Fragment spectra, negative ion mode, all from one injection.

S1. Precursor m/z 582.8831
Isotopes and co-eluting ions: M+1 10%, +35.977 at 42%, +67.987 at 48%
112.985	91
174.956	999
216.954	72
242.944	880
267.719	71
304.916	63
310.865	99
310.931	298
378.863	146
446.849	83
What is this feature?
Likely inorganic or metal-containing ion. tR 284 s. CE 25.

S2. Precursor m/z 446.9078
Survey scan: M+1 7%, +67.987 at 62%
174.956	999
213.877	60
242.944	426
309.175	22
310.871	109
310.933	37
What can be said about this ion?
Likely inorganic or metal-containing ion. tR 284 s. CE 25.

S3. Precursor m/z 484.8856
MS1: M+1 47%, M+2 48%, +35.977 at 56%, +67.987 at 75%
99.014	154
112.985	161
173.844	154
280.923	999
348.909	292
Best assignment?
Likely inorganic or metal-containing ion. A better scan would help confirm this. tR 284 s. CE 25.

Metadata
Source: Homo sapiens
Acquired on: ABI Sciex 6600 TripleTOF
This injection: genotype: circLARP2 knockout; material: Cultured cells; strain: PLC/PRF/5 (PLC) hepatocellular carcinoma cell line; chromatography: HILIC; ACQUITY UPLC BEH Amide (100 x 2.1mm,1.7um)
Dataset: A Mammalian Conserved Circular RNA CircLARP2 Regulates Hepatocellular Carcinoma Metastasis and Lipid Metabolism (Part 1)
